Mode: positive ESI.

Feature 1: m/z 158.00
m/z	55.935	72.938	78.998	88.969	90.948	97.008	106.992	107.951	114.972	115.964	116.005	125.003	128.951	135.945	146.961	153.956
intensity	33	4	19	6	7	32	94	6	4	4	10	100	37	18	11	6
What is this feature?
Reads as inorganic or metal-containing ion. Estimated probability 0.80. Eluted at 1.8 min.

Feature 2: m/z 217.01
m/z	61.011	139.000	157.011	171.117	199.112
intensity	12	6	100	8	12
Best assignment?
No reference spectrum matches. No confident formula. Eluted at 1.8 min.

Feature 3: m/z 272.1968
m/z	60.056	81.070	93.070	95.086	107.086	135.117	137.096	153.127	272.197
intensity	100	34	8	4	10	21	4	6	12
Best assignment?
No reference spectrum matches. No confident formula. Small ions: 107.086 C8H11+, 93.070 C7H9+, 81.070 C6H9+. Eluted at 1.8 min.

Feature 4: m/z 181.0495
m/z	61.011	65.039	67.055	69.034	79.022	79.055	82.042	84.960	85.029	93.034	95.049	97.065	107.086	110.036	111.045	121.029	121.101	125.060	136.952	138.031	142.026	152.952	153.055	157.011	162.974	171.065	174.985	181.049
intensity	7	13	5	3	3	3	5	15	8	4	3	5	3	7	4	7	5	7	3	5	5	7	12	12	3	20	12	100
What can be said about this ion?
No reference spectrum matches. No confident formula. Small ions: 125.060 C7H9O2+, 111.045 C6H7O2+, 95.049 C6H7O+, 93.034 C6H5O+, 85.029 C4H5O2+, 79.055 C6H7+, 69.034 C4H5O+, 67.055 C5H7+, 65.039 C5H5+. Eluted at 1.8 min.

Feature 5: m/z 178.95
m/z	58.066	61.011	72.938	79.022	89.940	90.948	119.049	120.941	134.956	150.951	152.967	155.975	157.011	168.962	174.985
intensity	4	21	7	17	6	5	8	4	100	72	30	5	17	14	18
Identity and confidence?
Reads as inorganic or metal-containing ion. Estimated probability 0.80. Eluted at 1.9 min.

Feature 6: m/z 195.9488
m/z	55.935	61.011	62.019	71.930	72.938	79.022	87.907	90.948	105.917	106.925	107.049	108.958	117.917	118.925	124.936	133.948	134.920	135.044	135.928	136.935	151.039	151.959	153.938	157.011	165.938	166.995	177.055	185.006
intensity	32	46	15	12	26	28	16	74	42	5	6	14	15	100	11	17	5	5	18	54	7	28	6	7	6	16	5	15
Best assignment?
Reads as inorganic or metal-containing ion. Estimated probability 0.80. Eluted at 1.9 min.

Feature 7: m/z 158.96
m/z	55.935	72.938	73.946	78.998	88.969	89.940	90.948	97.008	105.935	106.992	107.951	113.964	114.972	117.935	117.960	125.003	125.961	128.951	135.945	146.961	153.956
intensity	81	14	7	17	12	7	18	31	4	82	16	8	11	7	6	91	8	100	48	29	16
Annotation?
Reads as inorganic or metal-containing ion. Estimated probability 0.80. Eluted at 1.9 min.

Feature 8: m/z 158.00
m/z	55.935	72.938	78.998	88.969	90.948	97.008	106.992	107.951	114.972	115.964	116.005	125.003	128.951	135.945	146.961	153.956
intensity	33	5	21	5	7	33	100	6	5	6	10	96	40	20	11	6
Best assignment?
Reads as inorganic or metal-containing ion. Estimated probability 0.80. Eluted at 1.9 min.

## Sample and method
Sample origin: Euphorbiaceae
Mass spectrometer: Q-Exactive Plus
Study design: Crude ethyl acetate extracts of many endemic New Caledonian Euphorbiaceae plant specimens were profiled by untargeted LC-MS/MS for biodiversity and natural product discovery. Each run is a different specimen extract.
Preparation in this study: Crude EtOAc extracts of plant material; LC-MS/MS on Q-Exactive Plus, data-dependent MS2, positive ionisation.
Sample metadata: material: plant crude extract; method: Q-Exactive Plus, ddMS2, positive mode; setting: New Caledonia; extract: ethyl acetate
Project: New Caledonian Euphorbiaceae part2
